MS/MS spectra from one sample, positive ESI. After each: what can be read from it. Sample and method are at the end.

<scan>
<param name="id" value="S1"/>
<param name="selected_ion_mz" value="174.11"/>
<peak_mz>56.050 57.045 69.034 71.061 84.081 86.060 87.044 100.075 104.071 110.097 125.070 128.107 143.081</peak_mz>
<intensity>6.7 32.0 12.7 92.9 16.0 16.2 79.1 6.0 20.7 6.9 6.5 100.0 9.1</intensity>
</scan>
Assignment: Low-mass fragments fit 143.081 C6H11N2O2+, 104.071 C4H10NO2+, 100.075 C5H10NO+. Formula: undetermined. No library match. It comes off at 584 s.

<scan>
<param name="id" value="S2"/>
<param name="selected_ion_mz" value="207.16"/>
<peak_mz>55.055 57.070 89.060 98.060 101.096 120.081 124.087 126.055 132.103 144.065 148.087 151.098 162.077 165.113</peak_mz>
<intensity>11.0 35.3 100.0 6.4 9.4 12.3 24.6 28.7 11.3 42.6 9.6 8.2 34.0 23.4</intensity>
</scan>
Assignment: Low-mass fragments fit 151.098 C7H11N4+, 148.087 C8H10N3+, 124.087 C6H10N3+, 101.096 C6H13O+, 89.060 C4H9O2+, 57.070 C4H9+. Commonly read as 89.060 (polyethylene glycol unit), though other structures fit. Formula: undetermined. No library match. It comes off at 585 s.

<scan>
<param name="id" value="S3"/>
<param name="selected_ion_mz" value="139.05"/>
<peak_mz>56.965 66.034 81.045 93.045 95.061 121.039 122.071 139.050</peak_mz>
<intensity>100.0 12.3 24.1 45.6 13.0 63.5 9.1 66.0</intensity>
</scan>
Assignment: Low-mass fragments fit 95.061 C5H7N2+, 93.045 C5H5N2+, 81.045 C4H5N2+, 66.034 C4H4N+. Formula: undetermined. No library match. It comes off at 586 s.

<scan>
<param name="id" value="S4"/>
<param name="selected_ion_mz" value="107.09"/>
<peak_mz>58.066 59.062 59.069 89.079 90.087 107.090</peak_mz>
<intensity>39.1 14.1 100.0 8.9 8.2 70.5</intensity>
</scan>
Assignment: The ion is C4H12NO2+. What was isolated is the M+1 isotope of that ion. It comes off at 591 s.

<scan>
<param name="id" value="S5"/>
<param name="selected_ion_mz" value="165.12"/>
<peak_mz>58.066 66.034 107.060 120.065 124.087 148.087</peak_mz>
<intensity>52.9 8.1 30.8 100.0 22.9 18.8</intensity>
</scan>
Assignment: Formula: undetermined. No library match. It comes off at 593 s.

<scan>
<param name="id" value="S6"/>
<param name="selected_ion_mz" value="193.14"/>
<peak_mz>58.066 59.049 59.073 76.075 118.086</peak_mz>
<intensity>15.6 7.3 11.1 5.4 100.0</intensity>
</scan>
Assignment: Low-mass fragments fit 118.086 C5H12NO2+. Formula: undetermined. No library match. It comes off at 587 s.

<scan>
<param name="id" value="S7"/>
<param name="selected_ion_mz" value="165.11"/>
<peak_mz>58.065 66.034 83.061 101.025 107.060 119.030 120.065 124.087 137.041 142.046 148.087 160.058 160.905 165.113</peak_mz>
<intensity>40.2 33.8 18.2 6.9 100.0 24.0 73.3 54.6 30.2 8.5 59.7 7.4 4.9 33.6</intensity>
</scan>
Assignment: Low-mass fragments fit 83.061 C4H7N2+, 58.065 C3H8N+. Formula: undetermined. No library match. It comes off at 598 s.

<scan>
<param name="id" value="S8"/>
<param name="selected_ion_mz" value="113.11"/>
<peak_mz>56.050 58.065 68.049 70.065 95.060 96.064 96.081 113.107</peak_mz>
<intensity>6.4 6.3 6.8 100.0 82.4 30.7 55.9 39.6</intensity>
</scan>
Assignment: Formula: undetermined. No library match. It comes off at 598 s.

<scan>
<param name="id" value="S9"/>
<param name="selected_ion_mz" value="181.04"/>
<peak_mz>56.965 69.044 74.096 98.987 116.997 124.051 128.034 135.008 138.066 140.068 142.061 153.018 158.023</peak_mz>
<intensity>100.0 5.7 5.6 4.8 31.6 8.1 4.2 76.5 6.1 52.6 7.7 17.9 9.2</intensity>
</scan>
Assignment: Probably not a sample metabolite as such: calcium adduct ion, CaC5H9N4O+. It comes off at 597 s.

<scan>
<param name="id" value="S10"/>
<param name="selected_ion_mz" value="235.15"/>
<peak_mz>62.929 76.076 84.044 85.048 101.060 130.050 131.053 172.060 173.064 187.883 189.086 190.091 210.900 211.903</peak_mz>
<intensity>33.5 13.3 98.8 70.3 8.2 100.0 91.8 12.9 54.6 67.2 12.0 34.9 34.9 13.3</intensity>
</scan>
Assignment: Formula: undetermined. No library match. It comes off at 584 s.

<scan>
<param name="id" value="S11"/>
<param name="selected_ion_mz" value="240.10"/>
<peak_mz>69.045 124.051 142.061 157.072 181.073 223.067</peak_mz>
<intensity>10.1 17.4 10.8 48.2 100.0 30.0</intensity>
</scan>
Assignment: Low-mass fragments fit 124.051 C5H6N3O+, 69.045 C3H5N2+. Formula: undetermined. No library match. It comes off at 590 s.

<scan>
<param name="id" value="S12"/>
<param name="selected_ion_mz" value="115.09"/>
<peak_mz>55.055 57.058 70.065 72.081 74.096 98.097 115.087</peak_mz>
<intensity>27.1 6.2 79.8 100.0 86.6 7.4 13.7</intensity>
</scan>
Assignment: Formula: undetermined. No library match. It comes off at 598 s.

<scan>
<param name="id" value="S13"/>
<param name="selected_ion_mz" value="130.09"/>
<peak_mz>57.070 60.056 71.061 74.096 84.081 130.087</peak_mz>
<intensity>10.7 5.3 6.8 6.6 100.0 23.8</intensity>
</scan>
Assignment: Formula: undetermined. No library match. It comes off at 598 s.

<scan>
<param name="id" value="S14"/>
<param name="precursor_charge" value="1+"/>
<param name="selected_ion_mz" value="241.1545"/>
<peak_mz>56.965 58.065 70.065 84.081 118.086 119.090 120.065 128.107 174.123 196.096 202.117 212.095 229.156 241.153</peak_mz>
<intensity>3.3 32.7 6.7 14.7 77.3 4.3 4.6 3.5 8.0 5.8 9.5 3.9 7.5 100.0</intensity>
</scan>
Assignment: Low-mass fragments fit 120.065 C4H10NO3+, 118.086 C5H12NO2+, 84.081 C5H10N+, 70.065 C4H8N+, 58.065 C3H8N+. Commonly read as 84.081 (lysine or pipecolate immonium), though other structures fit. Formula: undetermined. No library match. It comes off at 596 s.

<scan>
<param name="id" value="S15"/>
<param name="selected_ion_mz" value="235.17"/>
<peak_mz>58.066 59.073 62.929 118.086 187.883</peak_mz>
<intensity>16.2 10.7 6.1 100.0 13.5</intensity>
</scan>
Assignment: Possibly a dimer of the ion at 118.086. Low-mass fragments fit 58.066 C3H8N+. Formula: undetermined. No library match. It comes off at 597 s.

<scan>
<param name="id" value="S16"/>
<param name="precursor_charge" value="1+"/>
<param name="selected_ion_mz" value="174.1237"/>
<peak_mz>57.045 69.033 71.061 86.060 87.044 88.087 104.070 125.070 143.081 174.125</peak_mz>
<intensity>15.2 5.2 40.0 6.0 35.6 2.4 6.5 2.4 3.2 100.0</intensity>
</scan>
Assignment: Low-mass fragments fit 143.081 C6H11N2O2+, 88.087 C3H10N3+, 87.044 C4H7O2+, 86.060 C4H8NO+, 71.061 C3H7N2+, 69.033 C4H5O+, 57.045 C2H5N2+. Formula: undetermined. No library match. It comes off at 592 s.

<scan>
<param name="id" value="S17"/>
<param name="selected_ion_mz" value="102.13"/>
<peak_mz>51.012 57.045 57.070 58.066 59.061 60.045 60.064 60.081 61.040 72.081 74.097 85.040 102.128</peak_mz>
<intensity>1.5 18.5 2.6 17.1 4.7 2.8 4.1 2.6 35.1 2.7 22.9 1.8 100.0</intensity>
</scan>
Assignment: Low-mass fragments fit 58.066 C3H8N+. Formula: undetermined. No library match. It comes off at 585 s.

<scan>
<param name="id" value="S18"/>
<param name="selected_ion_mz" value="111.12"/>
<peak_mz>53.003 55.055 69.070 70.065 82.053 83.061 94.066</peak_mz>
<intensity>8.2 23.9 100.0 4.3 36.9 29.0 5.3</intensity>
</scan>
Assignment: Formula: undetermined. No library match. It comes off at 588 s.

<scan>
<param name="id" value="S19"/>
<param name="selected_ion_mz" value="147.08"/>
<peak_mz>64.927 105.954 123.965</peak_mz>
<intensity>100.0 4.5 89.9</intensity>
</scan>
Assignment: Likely inorganic or metal-containing ion. It comes off at 595 s.

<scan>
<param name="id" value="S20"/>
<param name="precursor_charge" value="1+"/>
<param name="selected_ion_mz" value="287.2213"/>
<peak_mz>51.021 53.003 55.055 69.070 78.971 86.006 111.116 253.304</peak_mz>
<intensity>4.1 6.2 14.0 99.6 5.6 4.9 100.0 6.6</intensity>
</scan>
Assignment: Low-mass fragments fit 69.070 C5H9+, 55.055 C4H7+. Formula: undetermined. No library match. It comes off at 588 s.

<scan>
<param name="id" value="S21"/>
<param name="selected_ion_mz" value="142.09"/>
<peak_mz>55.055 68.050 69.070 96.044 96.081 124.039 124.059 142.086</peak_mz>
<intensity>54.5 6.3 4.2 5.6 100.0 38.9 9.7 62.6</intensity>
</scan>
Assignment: Formula: undetermined. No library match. It comes off at 589 s.

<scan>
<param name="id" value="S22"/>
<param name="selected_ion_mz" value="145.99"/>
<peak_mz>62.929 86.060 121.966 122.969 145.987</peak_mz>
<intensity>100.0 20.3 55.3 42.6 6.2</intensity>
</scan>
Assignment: Likely inorganic or metal-containing ion. It comes off at 588 s.

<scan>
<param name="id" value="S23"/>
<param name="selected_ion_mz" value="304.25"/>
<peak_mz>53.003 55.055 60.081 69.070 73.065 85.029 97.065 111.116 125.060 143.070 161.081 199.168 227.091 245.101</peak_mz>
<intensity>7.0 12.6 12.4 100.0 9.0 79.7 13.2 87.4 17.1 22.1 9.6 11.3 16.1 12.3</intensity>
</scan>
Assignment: Low-mass fragments fit 161.081 C7H13O4+, 111.116 C8H15+, 97.065 C6H9O+, 85.029 C4H5O2+, 73.065 C4H9O+, 69.070 C5H9+, 60.081 C3H10N+, 55.055 C4H7+. Commonly read as 85.029 (the acylcarnitine marker), though other structures fit. Formula: undetermined. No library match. It comes off at 589 s.

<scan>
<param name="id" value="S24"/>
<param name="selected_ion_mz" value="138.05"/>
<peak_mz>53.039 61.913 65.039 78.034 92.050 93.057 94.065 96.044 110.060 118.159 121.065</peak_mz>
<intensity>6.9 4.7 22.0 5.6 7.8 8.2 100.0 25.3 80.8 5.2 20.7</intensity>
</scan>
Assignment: Low-mass fragments fit 65.039 C5H5+. Formula: undetermined. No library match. It comes off at 594 s.

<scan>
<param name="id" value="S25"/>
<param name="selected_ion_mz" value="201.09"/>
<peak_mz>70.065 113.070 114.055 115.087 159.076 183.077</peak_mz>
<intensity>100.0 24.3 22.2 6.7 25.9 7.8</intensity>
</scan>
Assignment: Low-mass fragments fit 70.065 C4H8N+. Commonly read as 70.065 (proline immonium), though other structures fit. Formula: undetermined. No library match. It comes off at 585 s.

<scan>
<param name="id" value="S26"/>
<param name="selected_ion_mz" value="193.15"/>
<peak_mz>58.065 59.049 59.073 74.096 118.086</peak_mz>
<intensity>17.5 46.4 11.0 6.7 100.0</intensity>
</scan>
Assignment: Low-mass fragments fit 74.096 C4H12N+, 58.065 C3H8N+. Formula: undetermined. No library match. It comes off at 597 s.

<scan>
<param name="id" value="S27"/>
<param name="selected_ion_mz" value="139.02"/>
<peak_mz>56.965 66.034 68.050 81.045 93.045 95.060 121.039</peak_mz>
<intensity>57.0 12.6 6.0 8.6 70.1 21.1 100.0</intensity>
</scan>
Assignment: Low-mass fragments fit 93.045 C5H5N2+, 66.034 C4H4N+. Formula: undetermined. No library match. It comes off at 591 s.

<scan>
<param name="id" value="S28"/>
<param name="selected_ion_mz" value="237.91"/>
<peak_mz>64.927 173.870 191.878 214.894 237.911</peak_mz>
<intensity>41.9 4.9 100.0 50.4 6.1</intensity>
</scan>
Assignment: Likely inorganic or metal-containing ion. It comes off at 592 s.

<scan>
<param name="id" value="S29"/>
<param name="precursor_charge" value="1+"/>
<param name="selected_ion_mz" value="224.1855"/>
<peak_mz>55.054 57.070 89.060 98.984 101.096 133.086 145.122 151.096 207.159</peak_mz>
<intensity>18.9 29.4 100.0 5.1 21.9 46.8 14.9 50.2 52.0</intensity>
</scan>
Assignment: Formula: undetermined. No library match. It comes off at 598 s.

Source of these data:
Source: Homo sapiens
MS platform: Q Exactive
This injection: extract: chloroform/methanol/water (1:3:1); material: urine; smoking: NonSmoker; method: pHILIC, Q Exactive, positive mode MS/MS; clinical group: resistant hypertension patients
Study: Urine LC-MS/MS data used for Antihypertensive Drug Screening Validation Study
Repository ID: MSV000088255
